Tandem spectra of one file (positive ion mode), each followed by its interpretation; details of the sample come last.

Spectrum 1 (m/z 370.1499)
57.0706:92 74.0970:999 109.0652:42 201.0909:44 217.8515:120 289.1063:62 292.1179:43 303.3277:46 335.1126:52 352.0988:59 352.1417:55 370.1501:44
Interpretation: Tentative composition C17H24NO8+. Confidence 0.81. Retention time: 3.2 min.
Peak assignments: 57.0706 = C4H9+ | 74.0970 = C4H12N+ | 109.0652 = C7H9O+ | 201.0909 = C13H13O2+ | 370.1501 = C17H24NO8+ (precursor)

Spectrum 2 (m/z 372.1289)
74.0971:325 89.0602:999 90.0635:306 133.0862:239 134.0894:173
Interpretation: The ion is C16H22NO9+. A better scan would help confirm this. Confidence 0.92. Retention time: 2.8 min.
Peak assignments: 89.0602 = C4H9O2+ | 133.0862 = C6H13O3+

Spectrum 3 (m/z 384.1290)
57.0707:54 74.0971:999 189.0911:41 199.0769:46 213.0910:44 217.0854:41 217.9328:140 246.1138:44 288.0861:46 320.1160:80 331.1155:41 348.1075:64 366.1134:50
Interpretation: Tentative composition C17H22NO9+. A better scan would help confirm this. Confidence 0.81. Retention time: 2.9 min.
Peak assignments: 57.0707 = C4H9+ | 74.0971 = C4H12N+ | 189.0911 = C12H13O2+ | 199.0769 = C13H11O2+ | 213.0910 = C14H13O2+ | 246.1138 = C14H16NO3+

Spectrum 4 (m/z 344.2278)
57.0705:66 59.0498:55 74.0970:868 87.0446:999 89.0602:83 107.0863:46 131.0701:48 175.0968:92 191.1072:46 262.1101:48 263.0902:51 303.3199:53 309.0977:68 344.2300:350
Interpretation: Tentative composition C14H34NO8+. Confidence 0.65. Retention time: 3.2 min.
Peak assignments: 57.0705 = C4H9+ | 59.0498 = C3H7O+ | 87.0446 = C4H7O2+ | 89.0602 = C4H9O2+ | 107.0863 = C8H11+ | 131.0701 = C6H11O3+ | 175.0968 = C8H15O4+ | 344.2300 = C14H34NO8+ (precursor)

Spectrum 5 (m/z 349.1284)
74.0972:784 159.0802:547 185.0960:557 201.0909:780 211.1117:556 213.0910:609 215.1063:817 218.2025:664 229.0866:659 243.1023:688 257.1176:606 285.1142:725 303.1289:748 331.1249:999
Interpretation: Ion C18H21O7+, likely [M+H]+ of C18H20O7; structure open. Confidence 0.95. Retention time: 2.8 min.
Peak assignments: 159.0802 = C11H11O+ | 185.0960 = C13H13O+ | 201.0909 = C13H13O2+ | 211.1117 = C15H15O+ | 213.0910 = C14H13O2+ | 229.0866 = C14H13O3+ | 243.1023 = C15H15O3+ | 257.1176 = C16H17O3+ (loss of C2H4O4)

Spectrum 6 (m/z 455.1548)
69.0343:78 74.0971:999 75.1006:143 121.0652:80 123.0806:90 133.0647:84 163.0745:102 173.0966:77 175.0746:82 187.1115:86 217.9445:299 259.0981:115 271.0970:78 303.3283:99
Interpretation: Tentative composition C21H27O11+. This ion alone may not settle the call. Much of the strong signal is not assigned to this ion. Retention time: 3.1 min.

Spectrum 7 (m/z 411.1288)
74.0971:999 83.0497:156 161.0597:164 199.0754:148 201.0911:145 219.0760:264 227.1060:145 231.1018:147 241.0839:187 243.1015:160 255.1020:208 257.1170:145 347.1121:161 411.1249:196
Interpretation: Ion C19H23O10+, likely [M+H]+ of C19H22O10; structure open. A better scan would help confirm this. Confidence 0.80. Retention time: 3.2 min.
Peak assignments: 83.0497 = C5H7O+ | 161.0597 = C10H9O2+ | 199.0754 = C13H11O2+ | 201.0911 = C13H13O2+ | 231.1018 = C14H15O3+ | 243.1015 = C15H15O3+ | 255.1020 = C16H15O3+

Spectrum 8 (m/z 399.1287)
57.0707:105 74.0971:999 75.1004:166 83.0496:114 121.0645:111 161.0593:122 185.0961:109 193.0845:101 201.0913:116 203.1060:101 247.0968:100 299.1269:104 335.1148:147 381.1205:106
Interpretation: Tentative composition C18H23O10+. A better scan would help confirm this. Retention time: 3.1 min.

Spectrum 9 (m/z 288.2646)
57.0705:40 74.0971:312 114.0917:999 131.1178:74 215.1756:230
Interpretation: Ranked ion formulas (unconfirmed): C15H34N3O2+ 0.78. Top candidate: [M+H]+ of C15H33N3O2. Under C15H34N3O2+: peaks explained: 215.1756 C11H23N2O2+, 131.1178 C6H15N2O+, 114.0917 C6H12NO+, 74.0971 C4H12N+, 57.0705 C4H9+. Retention time: 3.3 min.

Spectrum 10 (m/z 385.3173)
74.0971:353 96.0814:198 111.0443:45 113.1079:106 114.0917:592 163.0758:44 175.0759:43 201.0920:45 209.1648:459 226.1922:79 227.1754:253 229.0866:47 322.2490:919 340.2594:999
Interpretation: Losses from the precursor: C2H7N to 340.2594. Small ions: 114.0917 C6H12NO+, 113.1079 C6H13N2+, 96.0814 C6H10N+, 74.0971 C4H12N+. Retention time: 3.1 min.

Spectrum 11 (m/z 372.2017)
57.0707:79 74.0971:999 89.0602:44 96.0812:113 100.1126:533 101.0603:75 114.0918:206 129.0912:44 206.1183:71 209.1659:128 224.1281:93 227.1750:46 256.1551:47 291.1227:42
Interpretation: Tentative composition C18H30NO7+. A better scan would help confirm this. Confidence 0.82. Retention time: 3.0 min.
Peak assignments: 57.0707 = C4H9+ | 74.0971 = C4H12N+ | 89.0602 = C4H9O2+ | 96.0812 = C6H10N+ | 100.1126 = C6H14N+ | 101.0603 = C5H9O2+ | 114.0918 = C6H12NO+ | 129.0912 = C7H13O2+ | 206.1183 = C12H16NO2+ | 224.1281 = C12H18NO3+ | 256.1551 = C13H22NO4+

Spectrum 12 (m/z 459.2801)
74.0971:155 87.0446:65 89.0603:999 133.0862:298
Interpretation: Likely decaethylene glycol, OCCOCCOCCOCCOCCOCCOCCOCCOCCOCCO (C20H42O11, [M+H]+). Likely class: Organooxygen compounds. Confidence 0.89. Retention time: 3.4 min.
Possible structures for C20H42O11 [M+H]+ (probability): 0.89 decaethylene glycol, OCCOCCOCCOCCOCCOCCOCCOCCOCCOCCO | 0.11 not listed
Peak assignments: 87.0446 = C4H7O2+ | 89.0603 = C4H9O2+ | 133.0862 = C6H13O3+

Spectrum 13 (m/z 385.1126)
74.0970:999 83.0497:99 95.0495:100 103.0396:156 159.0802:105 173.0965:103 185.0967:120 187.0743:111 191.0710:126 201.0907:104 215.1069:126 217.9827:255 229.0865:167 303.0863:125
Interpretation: Tentative composition C17H21O10+. A better scan would help confirm this. Retention time: 2.9 min.

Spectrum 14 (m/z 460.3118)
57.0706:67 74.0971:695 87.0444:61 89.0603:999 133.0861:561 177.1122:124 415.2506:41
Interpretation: Tentative composition C20H46NO10+. Confidence 0.57. Retention time: 3.1 min.
Peak assignments: 57.0706 = C4H9+ | 87.0444 = C4H7O2+ | 89.0603 = C4H9O2+ | 133.0861 = C6H13O3+ | 177.1122 = C8H17O4+

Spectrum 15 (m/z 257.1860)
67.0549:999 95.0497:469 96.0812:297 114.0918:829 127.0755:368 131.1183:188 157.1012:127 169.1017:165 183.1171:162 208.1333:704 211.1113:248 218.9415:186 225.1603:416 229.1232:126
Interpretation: Ion C13H25N2O3+, likely [M+H]+ of C13H24N2O3; structure open. Confidence 0.84. Retention time: 3.3 min.
Peak assignments: 67.0549 = C5H7+ | 95.0497 = C6H7O+ | 96.0812 = C6H10N+ | 114.0918 = C6H12NO+ | 127.0755 = C7H11O2+ | 131.1183 = C6H15N2O+ | 157.1012 = C12H13+ | 208.1333 = C12H18NO2+ (loss of CH7NO) | 225.1603 = C12H21N2O2+ (loss of CH4O)

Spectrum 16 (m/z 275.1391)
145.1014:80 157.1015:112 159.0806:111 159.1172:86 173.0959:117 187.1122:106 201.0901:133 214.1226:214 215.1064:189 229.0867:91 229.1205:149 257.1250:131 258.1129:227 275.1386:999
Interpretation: The ion is C15H19N2O3+. A better scan would help confirm this. Confidence 0.95. Retention time: 3.1 min.
Peak assignments: 145.1014 = C11H13+ | 157.1015 = C12H13+ | 159.0806 = C11H11O+ | 159.1172 = C12H15+ | 173.0959 = C12H13O+ | 187.1122 = C13H15O+ (loss of C2H4N2O2) | 214.1226 = C14H16NO+ (loss of CH3NO2) | 229.0867 = C14H13O3+ (loss of CH6N2) | 258.1129 = C15H16NO3+ (loss of NH3) | 275.1386 = C15H19N2O3+ (precursor)

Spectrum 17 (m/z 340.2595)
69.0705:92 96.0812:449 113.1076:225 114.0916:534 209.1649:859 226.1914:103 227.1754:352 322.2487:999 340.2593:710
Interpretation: The ion is C18H34N3O3+. Likely class: Lactams. Confidence 0.99. Retention time: 3.1 min.
Peak assignments: 69.0705 = C5H9+ | 96.0812 = C6H10N+ | 113.1076 = C6H13N2+ | 114.0916 = C6H12NO+ | 209.1649 = C12H21N2O+ | 226.1914 = C12H24N3O+ | 227.1754 = C12H23N2O2+ | 340.2593 = C18H34N3O3+ (precursor)

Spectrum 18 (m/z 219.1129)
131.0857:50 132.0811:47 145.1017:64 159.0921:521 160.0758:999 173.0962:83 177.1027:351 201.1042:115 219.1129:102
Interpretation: [M+H]+ of C12H14N2O2; a weak lead is N-Acetylserotonin, CC(=O)NCCc1c[nH]c2ccc(O)cc12 or something close to it. Likely class: Indoles and derivatives. Confidence 0.53. Retention time: 3.2 min.
Possible structures for C12H14N2O2 [M+H]+ (probability): 0.10 N-Acetylserotonin, CC(=O)NCCc1c[nH]c2ccc(O)cc12 | 0.09 N-[2-(2-oxo-1,3-dihydroindol-3-yl)ethyl]acetamide, CC(=O)NCCC1C(=O)Nc2ccccc21 | 0.04 1-acetyl-1,2,3,3a,8,8ahexahydropyrrolo[2,3-b]indol-3a-ol, CC(=O)N1CCC2(O)c3ccccc3NC12 | 0.77 not listed
Peak assignments: 131.0857 = C10H11+ (loss of C2H4N2O2) | 132.0811 = C9H10N+ (loss of C3H5NO2) | 145.1017 = C11H13+ (loss of CH2N2O2) | 159.0921 = C10H11N2+ (loss of C2H4O2) | 160.0758 = C10H10NO+ (loss of C2H5NO) | 177.1027 = C10H13N2O+ (loss of C2H2O) | 219.1129 = C12H15N2O2+ (precursor)

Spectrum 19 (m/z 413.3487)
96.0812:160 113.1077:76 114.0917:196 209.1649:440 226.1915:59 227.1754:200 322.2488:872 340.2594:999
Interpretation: Small ions: 114.0917 C6H12NO+, 113.1077 C6H13N2+, 96.0812 C6H10N+. Retention time: 3.1 min.

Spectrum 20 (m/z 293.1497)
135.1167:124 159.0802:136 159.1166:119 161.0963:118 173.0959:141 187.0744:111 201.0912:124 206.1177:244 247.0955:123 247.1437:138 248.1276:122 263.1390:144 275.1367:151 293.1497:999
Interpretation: Tentative composition C15H21N2O4+. Confidence 0.84. Retention time: 3.2 min.
Peak assignments: 135.1167 = C10H15+ | 159.0802 = C11H11O+ | 159.1166 = C12H15+ | 161.0963 = C11H13O+ | 173.0959 = C12H13O+ | 201.0912 = C13H13O2+ (loss of C2H8N2O2) | 206.1177 = C12H16NO2+ (loss of C3H5NO2) | 263.1390 = C14H19N2O3+ (loss of CH2O) | 293.1497 = C15H21N2O4+ (precursor)

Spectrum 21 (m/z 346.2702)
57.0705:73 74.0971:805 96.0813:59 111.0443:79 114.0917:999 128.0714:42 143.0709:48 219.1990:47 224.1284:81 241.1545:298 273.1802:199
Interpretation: Tentative composition C17H36N3O4+. This ion alone may not settle the call. Confidence 0.72. Retention time: 3.2 min.
Peak assignments: 57.0705 = C4H9+ | 74.0971 = C4H12N+ | 96.0813 = C6H10N+ | 111.0443 = C6H7O2+ | 114.0917 = C6H12NO+ | 128.0714 = C6H10NO2+ | 143.0709 = C7H11O3+

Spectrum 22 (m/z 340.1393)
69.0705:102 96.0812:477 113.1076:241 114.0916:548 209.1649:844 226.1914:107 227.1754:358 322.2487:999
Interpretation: Tentative composition C16H22NO7+. A better scan would help confirm this. Much of the strong signal is not assigned to this ion. Retention time: 3.0 min.

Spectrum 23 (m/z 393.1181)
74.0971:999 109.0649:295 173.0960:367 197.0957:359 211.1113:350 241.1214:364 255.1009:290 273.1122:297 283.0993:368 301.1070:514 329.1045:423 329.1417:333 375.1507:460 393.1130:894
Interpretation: Tentative composition C19H21O9+. A better scan would help confirm this. Retention time: 3.0 min.

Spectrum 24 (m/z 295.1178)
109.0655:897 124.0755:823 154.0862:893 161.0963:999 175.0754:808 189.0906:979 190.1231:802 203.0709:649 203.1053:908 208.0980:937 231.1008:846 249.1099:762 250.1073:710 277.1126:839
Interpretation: Ion C15H19O6+, likely [M+H]+ of C15H18O6; structure open. A better scan would help confirm this. Confidence 0.88. Retention time: 3.1 min.
Peak assignments: 109.0655 = C7H9O+ | 161.0963 = C11H13O+ | 175.0754 = C11H11O2+ | 203.0709 = C12H11O3+ (loss of C3H8O3)

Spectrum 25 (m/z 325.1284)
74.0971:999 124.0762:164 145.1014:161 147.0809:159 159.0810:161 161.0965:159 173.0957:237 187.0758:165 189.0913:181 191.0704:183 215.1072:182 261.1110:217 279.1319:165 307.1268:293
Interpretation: Ion C16H21O7+, likely [M+H]+ of C16H20O7; structure open. Confidence 0.81. Retention time: 2.9 min.
Peak assignments: 145.1014 = C11H13+ | 147.0809 = C10H11O+ | 159.0810 = C11H11O+ | 161.0965 = C11H13O+ | 187.0758 = C12H11O2+ | 189.0913 = C12H13O2+ | 191.0704 = C11H11O3+ | 215.1072 = C14H15O2+

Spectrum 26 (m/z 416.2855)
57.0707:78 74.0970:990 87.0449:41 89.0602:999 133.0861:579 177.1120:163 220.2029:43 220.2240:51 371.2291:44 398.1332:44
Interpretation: Tentative composition C18H42NO9+. Confidence 0.57. Retention time: 2.8 min.
Peak assignments: 57.0707 = C4H9+ | 87.0449 = C4H7O2+ | 89.0602 = C4H9O2+ | 133.0861 = C6H13O3+ | 177.1120 = C8H17O4+ | 371.2291 = C16H35O9+ (loss of C2H7N)

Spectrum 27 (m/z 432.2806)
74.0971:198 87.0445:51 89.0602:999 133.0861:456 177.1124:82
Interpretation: Likely Nonaethylene glycol, OCCOCCOCCOCCOCCOCCOCCOCCOCCO (C18H38O10, [M+NH4]+). Confidence 0.86. Retention time: 3.1 min.
Possible structures for C18H38O10 [M+NH4]+ (probability): 0.86 Nonaethylene glycol, OCCOCCOCCOCCOCCOCCOCCOCCOCCO | 0.14 not listed
Peak assignments: 87.0445 = C4H7O2+ | 89.0602 = C4H9O2+ | 133.0861 = C6H13O3+ | 177.1124 = C8H17O4+

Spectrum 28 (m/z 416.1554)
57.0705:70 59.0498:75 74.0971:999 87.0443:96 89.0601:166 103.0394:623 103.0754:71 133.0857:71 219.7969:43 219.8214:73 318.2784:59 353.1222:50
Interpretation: Tentative composition C18H26NO10+. Confidence 0.53. Retention time: 3.0 min.
Peak assignments: 57.0705 = C4H9+ | 59.0498 = C3H7O+ | 87.0443 = C4H7O2+ | 89.0601 = C4H9O2+ | 103.0394 = C4H7O3+ | 103.0754 = C5H11O2+ | 133.0857 = C6H13O3+

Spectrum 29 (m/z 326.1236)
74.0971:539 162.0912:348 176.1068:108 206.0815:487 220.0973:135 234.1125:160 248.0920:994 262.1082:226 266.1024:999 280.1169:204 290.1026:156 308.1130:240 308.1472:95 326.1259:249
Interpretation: Ion C15H20NO7+, likely [M+H]+ of C15H19NO7; structure open. Confidence 0.84. Retention time: 3.2 min.
Peak assignments: 74.0971 = C4H12N+ | 162.0912 = C10H12NO+ | 176.1068 = C11H14NO+ | 206.0815 = C11H12NO3+ | 220.0973 = C12H14NO3+ | 234.1125 = C13H16NO3+ (loss of C2H4O4) | 248.0920 = C13H14NO4+ (loss of C2H6O3) | 262.1082 = C14H16NO4+ (loss of CH2O2 + H2O) | 266.1024 = C13H16NO5+ (loss of C2H4O2) | 290.1026 = C15H16NO5+ (loss of 2 H2O) | 308.1130 = C15H18NO6+ (loss of H2O) | 326.1259 = C15H20NO7+ (precursor)

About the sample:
Source given for the study: environmental samples
MS platform: Q Exactive HF
Preparation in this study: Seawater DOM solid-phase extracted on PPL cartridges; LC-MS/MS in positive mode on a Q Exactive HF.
This injection: material: seawater dissolved organic matter; method: LC-MS/MS positive mode, Q Exactive HF; setting: incubation experiment E2; extract: PPL solid-phase extraction
Title: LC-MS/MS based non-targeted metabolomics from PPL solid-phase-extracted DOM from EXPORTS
